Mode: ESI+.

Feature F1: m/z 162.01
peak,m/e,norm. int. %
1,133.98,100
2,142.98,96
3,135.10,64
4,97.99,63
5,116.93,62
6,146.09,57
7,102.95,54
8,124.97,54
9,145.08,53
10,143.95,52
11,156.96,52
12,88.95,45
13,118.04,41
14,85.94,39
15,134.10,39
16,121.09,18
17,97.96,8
Likely inorganic or metal-containing ion. (p = 0.65). Elutes at 404 s.

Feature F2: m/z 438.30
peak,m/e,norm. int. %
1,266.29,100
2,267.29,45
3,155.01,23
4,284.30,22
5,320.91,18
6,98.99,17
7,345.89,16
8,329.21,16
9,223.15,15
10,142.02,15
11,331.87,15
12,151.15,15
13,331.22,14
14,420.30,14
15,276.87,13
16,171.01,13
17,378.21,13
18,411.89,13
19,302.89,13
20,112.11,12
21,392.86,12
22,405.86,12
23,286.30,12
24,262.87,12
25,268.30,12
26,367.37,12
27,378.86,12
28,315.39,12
Tentative composition C21H45NO6P+. This scan alone may not settle the call. Elutes at 381 s.

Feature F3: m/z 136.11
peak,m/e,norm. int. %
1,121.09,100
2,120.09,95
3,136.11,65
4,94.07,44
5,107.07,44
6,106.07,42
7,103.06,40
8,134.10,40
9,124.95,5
Ion formula C9H14N+; adduct and structure open. This scan alone may not settle the call. Elutes at 462 s.

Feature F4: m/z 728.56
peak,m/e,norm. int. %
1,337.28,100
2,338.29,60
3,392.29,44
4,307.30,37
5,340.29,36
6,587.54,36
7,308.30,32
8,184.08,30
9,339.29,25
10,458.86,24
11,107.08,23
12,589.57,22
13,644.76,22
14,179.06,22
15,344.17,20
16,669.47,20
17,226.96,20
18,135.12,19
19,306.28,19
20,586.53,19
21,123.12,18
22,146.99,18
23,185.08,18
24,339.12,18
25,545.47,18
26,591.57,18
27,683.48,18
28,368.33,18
Tentative composition C41H79NO7P+. Elutes at 487 s.

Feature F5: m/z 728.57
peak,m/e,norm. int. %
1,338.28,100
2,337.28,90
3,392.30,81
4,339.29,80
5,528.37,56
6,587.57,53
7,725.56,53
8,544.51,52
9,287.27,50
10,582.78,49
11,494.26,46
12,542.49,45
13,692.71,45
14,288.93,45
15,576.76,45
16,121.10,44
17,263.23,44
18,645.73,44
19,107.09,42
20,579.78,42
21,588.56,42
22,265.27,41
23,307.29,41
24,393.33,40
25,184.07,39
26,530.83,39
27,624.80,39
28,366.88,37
Tentative composition C41H79NO7P+. This scan alone may not settle the call. Elutes at 443 s.

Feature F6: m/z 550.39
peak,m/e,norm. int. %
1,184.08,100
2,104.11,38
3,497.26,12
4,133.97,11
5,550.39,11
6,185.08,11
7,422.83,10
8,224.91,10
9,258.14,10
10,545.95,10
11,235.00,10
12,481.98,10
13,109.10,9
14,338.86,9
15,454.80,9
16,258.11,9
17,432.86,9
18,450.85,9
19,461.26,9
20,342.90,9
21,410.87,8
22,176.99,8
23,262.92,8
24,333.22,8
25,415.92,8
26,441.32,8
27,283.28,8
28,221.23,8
[M+H]+ of LPC 20:1, C28H56NO7P. This scan alone may not settle the call. (p = 0.92). Elutes at 419 s.

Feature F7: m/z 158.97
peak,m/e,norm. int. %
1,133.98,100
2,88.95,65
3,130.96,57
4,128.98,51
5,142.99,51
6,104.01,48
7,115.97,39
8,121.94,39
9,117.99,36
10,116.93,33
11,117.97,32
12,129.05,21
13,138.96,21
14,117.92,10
Likely inorganic or metal-containing ion. (p = 0.65). Elutes at 437 s.

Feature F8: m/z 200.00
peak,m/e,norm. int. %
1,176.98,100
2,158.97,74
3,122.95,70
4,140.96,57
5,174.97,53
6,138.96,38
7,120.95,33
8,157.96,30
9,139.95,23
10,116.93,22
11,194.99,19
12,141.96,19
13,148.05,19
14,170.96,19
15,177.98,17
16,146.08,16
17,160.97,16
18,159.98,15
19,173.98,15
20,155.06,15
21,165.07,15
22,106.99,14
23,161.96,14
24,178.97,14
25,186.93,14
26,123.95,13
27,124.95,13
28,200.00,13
Likely inorganic or metal-containing ion. (p = 0.65). Elutes at 383 s.

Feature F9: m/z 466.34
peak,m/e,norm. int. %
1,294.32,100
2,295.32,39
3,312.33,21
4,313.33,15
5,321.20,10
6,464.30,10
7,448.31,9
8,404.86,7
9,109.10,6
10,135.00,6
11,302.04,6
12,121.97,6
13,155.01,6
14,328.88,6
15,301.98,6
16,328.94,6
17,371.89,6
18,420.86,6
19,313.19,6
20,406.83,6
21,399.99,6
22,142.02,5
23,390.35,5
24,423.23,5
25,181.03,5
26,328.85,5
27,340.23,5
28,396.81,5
Tentative composition C23H49NO6P+. This scan alone may not settle the call. (p = 0.78). Elutes at 414 s.

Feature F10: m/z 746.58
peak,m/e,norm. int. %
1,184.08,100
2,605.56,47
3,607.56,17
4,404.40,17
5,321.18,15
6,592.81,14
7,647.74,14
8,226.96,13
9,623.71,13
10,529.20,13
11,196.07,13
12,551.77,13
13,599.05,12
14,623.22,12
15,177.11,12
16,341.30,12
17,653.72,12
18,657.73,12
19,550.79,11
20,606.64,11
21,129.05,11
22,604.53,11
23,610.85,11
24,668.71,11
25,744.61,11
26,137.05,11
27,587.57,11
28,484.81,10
Tentative composition C41H81NO8P+. This scan alone may not settle the call. Elutes at 440 s.

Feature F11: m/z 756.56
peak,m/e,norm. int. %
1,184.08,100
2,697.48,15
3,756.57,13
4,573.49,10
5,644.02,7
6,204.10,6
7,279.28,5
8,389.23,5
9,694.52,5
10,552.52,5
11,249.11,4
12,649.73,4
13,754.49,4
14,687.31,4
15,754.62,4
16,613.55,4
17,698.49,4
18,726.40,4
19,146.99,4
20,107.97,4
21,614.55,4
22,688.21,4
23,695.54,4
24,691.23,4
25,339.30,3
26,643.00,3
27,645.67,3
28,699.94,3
Tentative composition C42H79NO8P+. (p = 0.57). Elutes at 410 s.

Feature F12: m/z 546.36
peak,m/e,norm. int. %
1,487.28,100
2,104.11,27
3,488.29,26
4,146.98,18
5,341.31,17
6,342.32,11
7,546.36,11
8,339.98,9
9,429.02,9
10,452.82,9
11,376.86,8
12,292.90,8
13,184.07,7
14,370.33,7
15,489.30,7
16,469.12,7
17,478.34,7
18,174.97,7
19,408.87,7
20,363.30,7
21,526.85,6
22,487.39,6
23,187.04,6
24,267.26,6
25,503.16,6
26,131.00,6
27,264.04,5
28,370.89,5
Tentatively the lipid LPC 18:0 (C26H54NO7P, [M+Na]+). (p = 0.58). Elutes at 412 s.

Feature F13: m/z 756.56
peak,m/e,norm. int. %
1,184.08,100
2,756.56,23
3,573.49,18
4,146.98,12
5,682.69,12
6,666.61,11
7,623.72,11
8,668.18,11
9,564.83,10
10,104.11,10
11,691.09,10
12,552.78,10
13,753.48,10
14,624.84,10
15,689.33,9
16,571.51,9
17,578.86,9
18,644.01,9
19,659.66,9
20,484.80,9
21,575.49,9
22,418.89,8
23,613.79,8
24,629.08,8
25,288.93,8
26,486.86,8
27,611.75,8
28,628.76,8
Tentative composition C42H79NO8P+. (p = 0.57). Elutes at 409 s.

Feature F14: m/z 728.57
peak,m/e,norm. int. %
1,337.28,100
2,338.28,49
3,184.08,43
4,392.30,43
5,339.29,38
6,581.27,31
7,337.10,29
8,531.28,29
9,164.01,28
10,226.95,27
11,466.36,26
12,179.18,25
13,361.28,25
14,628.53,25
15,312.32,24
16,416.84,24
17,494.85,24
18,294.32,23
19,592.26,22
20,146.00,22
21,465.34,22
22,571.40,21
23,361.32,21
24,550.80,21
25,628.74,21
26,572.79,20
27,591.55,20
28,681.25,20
Tentative composition C41H79NO7P+. This scan alone may not settle the call. Elutes at 449 s.

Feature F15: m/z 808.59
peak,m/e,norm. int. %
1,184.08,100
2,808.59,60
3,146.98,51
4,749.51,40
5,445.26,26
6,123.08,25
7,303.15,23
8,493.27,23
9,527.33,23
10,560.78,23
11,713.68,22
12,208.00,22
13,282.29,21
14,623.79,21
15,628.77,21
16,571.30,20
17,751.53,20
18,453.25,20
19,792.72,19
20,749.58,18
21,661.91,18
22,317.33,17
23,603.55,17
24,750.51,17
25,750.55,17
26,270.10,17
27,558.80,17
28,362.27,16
Tentative composition C44H84NNaO8P+. Another ion of the same compound would help confirm this. Elutes at 418 s.

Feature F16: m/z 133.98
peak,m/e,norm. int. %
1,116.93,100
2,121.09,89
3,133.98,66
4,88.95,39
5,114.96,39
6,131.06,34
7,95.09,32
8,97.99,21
Likely inorganic or metal-containing ion. This scan alone may not settle the call. (p = 0.64). Elutes at 389 s.

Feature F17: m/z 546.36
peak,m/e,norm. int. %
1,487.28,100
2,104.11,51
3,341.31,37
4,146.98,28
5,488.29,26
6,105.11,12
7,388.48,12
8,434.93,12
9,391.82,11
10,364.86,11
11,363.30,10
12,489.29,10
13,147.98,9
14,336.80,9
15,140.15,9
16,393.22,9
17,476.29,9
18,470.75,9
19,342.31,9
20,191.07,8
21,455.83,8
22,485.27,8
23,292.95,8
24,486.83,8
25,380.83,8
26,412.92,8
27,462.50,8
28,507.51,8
Tentatively the lipid LPC 18:0 (C26H54NO7P, [M+Na]+). Elutes at 411 s.

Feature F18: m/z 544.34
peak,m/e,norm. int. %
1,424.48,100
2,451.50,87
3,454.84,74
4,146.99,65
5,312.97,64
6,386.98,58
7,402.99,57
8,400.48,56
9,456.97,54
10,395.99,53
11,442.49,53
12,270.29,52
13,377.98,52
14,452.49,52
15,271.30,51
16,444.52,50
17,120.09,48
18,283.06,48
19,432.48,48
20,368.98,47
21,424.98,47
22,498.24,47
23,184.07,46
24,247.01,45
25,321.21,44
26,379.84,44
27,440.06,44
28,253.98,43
Tentative composition C28H51NO7P+. This scan alone may not settle the call. Elutes at 381 s.

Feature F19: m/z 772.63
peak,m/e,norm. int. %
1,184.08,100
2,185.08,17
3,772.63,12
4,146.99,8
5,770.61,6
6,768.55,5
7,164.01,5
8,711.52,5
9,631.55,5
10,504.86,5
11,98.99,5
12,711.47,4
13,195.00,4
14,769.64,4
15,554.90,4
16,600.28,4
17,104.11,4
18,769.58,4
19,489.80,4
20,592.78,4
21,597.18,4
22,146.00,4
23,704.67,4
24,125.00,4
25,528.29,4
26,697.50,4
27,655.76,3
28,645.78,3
Probably PC O-36:2, C44H86NO7P, as [M+H]+. (p = 0.74). Elutes at 483 s.

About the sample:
Organism: Homo sapiens
Mass spectrometer: maXis
Preparation in this study: Sputum extracted sequentially with ethyl acetate then methanol, dried and redissolved in methanol. Bruker maXis qTOF, water/acetonitrile gradient with 0.1% formic acid, 840 s run, positive ion data-dependent MS/MS.
Clinical group: cystic fibrosis
Method: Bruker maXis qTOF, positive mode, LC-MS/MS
Material: sputum
Extract: ethyl acetate then methanol
Title: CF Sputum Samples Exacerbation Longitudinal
Tags: cystic fibrosis, sputum
